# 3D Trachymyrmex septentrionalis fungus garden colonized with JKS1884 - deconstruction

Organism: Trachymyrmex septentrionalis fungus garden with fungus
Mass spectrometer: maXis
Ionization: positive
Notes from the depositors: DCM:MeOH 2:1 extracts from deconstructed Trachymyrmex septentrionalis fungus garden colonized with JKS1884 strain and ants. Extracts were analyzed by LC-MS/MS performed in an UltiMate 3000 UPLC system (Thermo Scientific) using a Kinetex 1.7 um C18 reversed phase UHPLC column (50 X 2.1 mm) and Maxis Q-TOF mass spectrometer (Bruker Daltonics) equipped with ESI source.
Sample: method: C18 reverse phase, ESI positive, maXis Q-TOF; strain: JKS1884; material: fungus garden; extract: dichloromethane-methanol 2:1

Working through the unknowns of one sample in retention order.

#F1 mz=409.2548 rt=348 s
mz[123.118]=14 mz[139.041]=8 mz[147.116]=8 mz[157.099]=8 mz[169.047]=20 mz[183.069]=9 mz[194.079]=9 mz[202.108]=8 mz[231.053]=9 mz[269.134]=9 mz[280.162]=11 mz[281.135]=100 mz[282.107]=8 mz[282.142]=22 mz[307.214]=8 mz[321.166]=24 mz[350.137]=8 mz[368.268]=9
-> By mass alone: 147.116 C11H15+, 123.118 C9H15+.

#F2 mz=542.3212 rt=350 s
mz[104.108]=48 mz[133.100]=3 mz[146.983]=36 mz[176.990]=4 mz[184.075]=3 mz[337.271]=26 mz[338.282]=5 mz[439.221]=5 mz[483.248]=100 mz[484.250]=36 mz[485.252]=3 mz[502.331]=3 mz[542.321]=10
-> C26H50NNaO7P+; most likely C26H50NO7P as [M+Na]+. No structure assigned. Class: Glycerophospholipids.
Assigned peaks: m/z 104.108 C5H14NO+ | m/z 146.983 C4H4O4P+ | m/z 337.271 C19H38NaO3+ | m/z 439.221 C21H37NaO6P+ loss of C5H13NO | m/z 483.248 C23H41NaO7P+ loss of C3H9N | m/z 542.321 C26H50NNaO7P+ precursor

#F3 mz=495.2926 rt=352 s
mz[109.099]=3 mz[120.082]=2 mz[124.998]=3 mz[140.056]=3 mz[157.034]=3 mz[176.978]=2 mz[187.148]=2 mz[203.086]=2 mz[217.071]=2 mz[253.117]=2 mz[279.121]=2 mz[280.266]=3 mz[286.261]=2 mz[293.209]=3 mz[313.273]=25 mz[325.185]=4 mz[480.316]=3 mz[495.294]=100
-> Best ion formula, uncertain: C26H40N4NaO4+. This ion alone may not settle the call.
Assigned peaks: m/z 120.082 C8H10N+ | m/z 124.998 C4HN2O3+ | m/z 187.148 C14H19+ | m/z 203.086 C16H11+ | m/z 253.117 C10H18N2NaO4+ | m/z 279.121 C14H16N4NaO+ | m/z 293.209 C16H30NaO3+ | m/z 325.185 C13H26N4NaO4+ loss of C13H14 | m/z 495.294 C26H40N4NaO4+ precursor

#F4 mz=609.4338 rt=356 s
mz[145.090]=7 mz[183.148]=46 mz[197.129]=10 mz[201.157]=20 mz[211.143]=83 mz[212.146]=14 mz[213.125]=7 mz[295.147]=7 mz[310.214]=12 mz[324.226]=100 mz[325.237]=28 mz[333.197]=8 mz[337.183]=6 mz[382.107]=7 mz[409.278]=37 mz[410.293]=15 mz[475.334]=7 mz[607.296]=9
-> C31H57N6O6+; most likely C31H56N6O6 as [M+H]+. No structure assigned.
Assigned peaks: m/z 197.129 C10H17N2O2+ | m/z 211.143 C9H17N5O+• | m/z 295.147 C23H19+ | m/z 310.214 C16H28N3O3+ | m/z 333.197 C22H25N2O+ | m/z 337.183 C11H25N6O6+ | m/z 409.278 C16H37N6O6+ | m/z 410.293 C23H40NO5+ loss of C8H17N5O
Chance of each structure for C31H56N6O6 [M+H]+: CCC(C)C(NC(=O)C1CCCN1)C(=O)NC(CC(C)C)C(=O)NC(C)(C)C(=O)N1CCCC1C(=O)NC(CO)C(C)C 0.12 | something else 0.88

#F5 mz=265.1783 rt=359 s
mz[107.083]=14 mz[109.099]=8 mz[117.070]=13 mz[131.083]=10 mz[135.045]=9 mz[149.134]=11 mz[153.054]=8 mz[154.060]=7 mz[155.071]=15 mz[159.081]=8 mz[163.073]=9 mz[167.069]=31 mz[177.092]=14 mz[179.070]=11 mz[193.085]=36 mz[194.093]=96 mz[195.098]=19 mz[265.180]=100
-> Best ion formula, uncertain: C16H25O3+. A better scan would help confirm this.

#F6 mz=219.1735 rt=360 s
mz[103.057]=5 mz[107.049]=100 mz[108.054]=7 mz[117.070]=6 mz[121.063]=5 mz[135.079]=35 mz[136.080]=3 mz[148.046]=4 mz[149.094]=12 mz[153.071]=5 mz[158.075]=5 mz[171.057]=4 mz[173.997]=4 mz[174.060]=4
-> Best ion formula, uncertain: C15H23O+. The call may need more than this one scan.
Assigned peaks: m/z 107.049 C7H7O+ loss of C8H16 | m/z 117.070 C9H9+ loss of C6H14O

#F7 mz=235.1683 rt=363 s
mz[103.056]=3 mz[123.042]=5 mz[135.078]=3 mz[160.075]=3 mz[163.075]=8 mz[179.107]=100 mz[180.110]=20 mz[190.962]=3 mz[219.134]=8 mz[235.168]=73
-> Mass differences fit C4H8 to 179.107. Candidate ion formulas, none certain: C15H23O2+, score 0.20.

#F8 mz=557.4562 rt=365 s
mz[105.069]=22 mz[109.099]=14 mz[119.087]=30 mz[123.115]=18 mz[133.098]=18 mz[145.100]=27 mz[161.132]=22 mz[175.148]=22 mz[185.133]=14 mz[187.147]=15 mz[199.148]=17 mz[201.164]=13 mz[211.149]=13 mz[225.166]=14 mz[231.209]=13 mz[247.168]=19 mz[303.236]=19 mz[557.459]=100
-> Best ion formula, uncertain: C36H61O4+.

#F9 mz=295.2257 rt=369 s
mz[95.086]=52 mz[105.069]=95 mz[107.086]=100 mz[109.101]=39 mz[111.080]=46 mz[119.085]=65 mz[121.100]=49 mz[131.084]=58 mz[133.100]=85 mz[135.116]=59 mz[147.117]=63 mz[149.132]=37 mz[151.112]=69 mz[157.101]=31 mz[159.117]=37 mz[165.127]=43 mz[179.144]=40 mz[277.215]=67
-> Best ion formula, uncertain: C18H31O3+.
Assigned peaks: m/z 95.086 C7H11+ | m/z 105.069 C8H9+ loss of C10H22O3 | m/z 107.086 C8H11+ loss of C10H20O3 | m/z 109.101 C8H13+ loss of C10H18O3 | m/z 111.080 C7H11O+ loss of C11H20O2 | m/z 135.116 C10H15+ loss of C8H16O3 | m/z 147.117 C11H15+ loss of C7H16O3 | m/z 151.112 C10H15O+ loss of C8H16O2 | m/z 157.101 C12H13+ loss of C6H18O3 | m/z 159.117 C12H15+ loss of C6H16O3 | m/z 165.127 C11H17O+ loss of C7H14O2 | m/z 179.144 C12H19O+ loss of C6H12O2

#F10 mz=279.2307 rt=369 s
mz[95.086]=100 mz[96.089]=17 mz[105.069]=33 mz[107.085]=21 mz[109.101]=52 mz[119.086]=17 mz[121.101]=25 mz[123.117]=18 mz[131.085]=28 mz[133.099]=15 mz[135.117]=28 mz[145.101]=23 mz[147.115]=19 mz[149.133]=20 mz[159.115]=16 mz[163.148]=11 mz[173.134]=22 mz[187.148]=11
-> A weak lead: FA 18:3, C18H30O2, [M+H]+.
Assigned peaks: m/z 95.086 C7H11+ loss of C11H20O2 | m/z 105.069 C8H9+ loss of C10H22O2 | m/z 107.085 C8H11+ loss of C10H20O2 | m/z 109.101 C8H13+ loss of C10H18O2 | m/z 119.086 C9H11+ loss of C9H20O2 | m/z 121.101 C9H13+ loss of C9H18O2 | m/z 123.117 C9H15+ loss of C9H16O2 | m/z 131.085 C10H11+ loss of C8H20O2 | m/z 135.117 C10H15+ loss of C8H16O2 | m/z 145.101 C11H13+ loss of C7H18O2 | m/z 149.133 C11H17+ loss of C7H14O2 | m/z 163.148 C12H19+ loss of C6H12O2

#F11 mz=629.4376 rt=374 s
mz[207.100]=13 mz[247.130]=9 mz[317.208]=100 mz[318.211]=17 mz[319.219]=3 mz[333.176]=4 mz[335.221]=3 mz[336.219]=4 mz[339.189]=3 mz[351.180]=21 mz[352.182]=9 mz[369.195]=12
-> Best ion formula, uncertain: C36H62NaO7+. This ion alone may not settle the call.
Assigned peaks: m/z 207.100 C10H16NaO3+ | m/z 247.130 C13H20NaO3+ | m/z 317.208 C18H30NaO3+

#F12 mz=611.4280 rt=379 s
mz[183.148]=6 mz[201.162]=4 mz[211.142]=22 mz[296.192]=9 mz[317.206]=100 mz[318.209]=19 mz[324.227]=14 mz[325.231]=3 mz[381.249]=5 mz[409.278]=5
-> Best ion formula, uncertain: C36H60NaO6+. This ion alone may not settle the call.

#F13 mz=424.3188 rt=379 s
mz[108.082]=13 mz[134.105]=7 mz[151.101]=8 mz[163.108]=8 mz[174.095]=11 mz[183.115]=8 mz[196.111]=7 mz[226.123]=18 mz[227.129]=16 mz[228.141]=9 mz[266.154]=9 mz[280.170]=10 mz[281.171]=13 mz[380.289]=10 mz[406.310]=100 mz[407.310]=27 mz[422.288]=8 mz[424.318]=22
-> Best ion formula, uncertain: C28H42NO2+. A better scan would help confirm this.
Assigned peaks: m/z 226.123 C15H16NO+ loss of C13H26O | m/z 266.154 C18H20NO+ loss of C10H22O | m/z 280.170 C19H22NO+ loss of C9H20O | m/z 406.310 C28H40NO+ loss of H2O | m/z 424.318 C28H42NO2+ precursor

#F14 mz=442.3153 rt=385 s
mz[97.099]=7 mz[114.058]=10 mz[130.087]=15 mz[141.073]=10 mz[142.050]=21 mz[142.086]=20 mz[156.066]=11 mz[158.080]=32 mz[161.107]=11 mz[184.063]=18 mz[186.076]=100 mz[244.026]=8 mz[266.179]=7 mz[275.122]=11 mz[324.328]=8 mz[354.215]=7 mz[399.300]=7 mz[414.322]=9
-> Best ion formula, uncertain: C24H44NO6+.
Assigned peaks: m/z 130.087 C6H12NO2+ | m/z 142.050 C6H8NO3+ | m/z 142.086 C7H12NO2+ | m/z 156.066 C7H10NO3+ | m/z 186.076 C8H12NO4+ | m/z 324.328 C21H42NO+ loss of C3H2O5 | m/z 414.322 C23H44NO5+ loss of CO
Chance of each structure for C24H43NO6 [M+H]+: CCCCCCCCCCCCCCCC(=O)OCC(O)COC(=O)C1CCC(=O)N1 0.05 | CCCCCCCCCCCCCCCC(=O)OC1CC(C(=O)O)N(C(=O)COC)C1 (in silico) 0.05 | something else 0.90

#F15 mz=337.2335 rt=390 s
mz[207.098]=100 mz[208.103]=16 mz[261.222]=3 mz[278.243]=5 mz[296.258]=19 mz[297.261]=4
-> Best ion formula, uncertain: C18H34NaO4+. A better scan would help confirm this.
Assigned peaks: m/z 207.098 C10H16NaO3+ loss of C8H18O
Chance of each structure for C18H34O4 [M+Na]+: Dibutyl sebacate, CCCCOC(=O)CCCCCCCCC(=O)OCCCC 0.31 | something else 0.69

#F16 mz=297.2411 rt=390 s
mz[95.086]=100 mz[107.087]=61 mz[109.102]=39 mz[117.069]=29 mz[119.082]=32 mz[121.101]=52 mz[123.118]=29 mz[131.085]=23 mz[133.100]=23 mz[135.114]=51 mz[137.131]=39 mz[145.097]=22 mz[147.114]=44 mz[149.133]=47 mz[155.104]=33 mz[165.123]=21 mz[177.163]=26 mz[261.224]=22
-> The ion is C18H33O3+. A better scan would help confirm this.

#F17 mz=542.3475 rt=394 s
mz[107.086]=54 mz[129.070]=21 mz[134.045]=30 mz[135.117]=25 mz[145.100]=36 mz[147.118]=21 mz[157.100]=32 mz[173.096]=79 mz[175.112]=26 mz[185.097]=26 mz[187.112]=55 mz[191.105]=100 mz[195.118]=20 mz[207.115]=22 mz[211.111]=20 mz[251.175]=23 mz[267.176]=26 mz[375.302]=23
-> Best ion formula, uncertain: C32H48NO6+. A better scan would help confirm this.
Assigned peaks: m/z 107.086 C8H11+ | m/z 129.070 C10H9+ | m/z 134.045 C4H8NO4+ | m/z 135.117 C10H15+ | m/z 147.118 C11H15+ | m/z 173.096 C12H13O+ | m/z 175.112 C12H15O+ | m/z 185.097 C13H13O+ | m/z 187.112 C13H15O+ | m/z 195.118 C15H15+ | m/z 211.111 C15H15O+

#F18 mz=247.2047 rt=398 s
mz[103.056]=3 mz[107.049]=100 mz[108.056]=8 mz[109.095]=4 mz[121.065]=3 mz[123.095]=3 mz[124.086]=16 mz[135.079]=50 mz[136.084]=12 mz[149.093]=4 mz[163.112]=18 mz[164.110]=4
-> Best ion formula, uncertain: C17H27O+.
Assigned peaks: m/z 107.049 C7H7O+ loss of C10H20 | m/z 163.112 C11H15O+ loss of C6H12

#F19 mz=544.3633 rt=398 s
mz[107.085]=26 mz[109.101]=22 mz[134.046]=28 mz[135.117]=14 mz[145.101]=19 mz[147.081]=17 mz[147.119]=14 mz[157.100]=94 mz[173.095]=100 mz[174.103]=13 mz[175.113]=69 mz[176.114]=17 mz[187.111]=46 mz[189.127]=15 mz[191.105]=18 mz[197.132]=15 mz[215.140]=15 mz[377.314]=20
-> By mass alone: 145.101 C11H13+, 135.117 C10H15+, 109.101 C8H13+, 107.085 C8H11+.

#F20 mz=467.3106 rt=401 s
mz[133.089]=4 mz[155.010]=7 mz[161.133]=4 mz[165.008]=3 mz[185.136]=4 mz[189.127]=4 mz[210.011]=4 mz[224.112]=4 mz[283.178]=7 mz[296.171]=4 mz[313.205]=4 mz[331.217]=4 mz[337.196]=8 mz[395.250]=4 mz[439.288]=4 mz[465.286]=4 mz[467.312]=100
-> Best ion formula, uncertain: C28H44NaO4+. A better scan would help confirm this.

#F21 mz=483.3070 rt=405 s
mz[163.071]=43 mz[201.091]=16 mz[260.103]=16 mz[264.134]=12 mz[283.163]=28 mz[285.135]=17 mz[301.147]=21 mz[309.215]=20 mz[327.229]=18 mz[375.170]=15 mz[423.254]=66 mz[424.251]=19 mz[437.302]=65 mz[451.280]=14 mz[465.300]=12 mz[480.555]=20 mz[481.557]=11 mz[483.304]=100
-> Mass differences fit CH2O2 to 437.302.

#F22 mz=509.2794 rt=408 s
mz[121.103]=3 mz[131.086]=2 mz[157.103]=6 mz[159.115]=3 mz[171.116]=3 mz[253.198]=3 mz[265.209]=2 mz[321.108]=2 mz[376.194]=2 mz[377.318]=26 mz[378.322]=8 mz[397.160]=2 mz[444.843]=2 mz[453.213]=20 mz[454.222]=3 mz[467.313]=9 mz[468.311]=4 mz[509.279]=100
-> Best ion formula, uncertain: C29H43NaO4P+. This ion alone may not settle the call.

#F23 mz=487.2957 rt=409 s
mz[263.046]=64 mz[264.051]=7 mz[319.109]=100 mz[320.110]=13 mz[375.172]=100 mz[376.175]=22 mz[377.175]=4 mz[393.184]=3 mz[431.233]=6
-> Tentatively CC(C)(C)c1cc2c(c(C(C)(C)C)c1)OP(=O)(O)Oc1c(cc(C(C)(C)C)cc1C(C)(C)C)C2 (C29H43O4P, [M+H]+). Class: Organic phosphoric acids and derivatives.
Assigned peaks: m/z 263.046 C13H12O4P+ | m/z 319.109 C17H20O4P+ loss of C12H24 | m/z 375.172 C21H28O4P+ loss of C8H16 | m/z 431.233 C25H36O4P+ loss of C4H8
Chance of each structure for C29H43O4P [M+H]+: CC(C)(C)c1cc2c(c(C(C)(C)C)c1)OP(=O)(O)Oc1c(cc(C(C)(C)C)cc1C(C)(C)C)C2 0.53 | CC(C)(C)c1ccc2c(C(C)(C)C)c1Cc1c(C(C)(C)C)ccc(c1C(C)(C)C)OP(=O)(O)O2 0.04 | COP1(=O)Oc2c(cc(C(C)(C)C)cc2C(C)(C)C)-c2cc(C(C)(C)C)cc(C(C)(C)C)c2O1 0.04 | CC(C)(C)c1cc2c(c(C(C)(C)C)c1)Cc1c(cc(C(C)(C)C)cc1C(C)(C)C)OP(=O)(O)O2 0.04 | something else 0.35

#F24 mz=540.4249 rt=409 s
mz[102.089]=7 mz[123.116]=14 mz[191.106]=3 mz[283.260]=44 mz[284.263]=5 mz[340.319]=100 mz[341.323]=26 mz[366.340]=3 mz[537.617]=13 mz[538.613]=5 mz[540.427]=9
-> Best ion formula, uncertain: C31H58NO6+. A better scan would help confirm this.

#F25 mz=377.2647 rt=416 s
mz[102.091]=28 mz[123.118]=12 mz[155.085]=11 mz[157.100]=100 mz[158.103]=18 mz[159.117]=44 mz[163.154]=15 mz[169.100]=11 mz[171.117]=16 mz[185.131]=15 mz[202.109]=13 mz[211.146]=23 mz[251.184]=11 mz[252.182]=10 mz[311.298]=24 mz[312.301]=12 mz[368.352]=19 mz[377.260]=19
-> The ion is C21H38NaO4+. This ion alone may not settle the call.
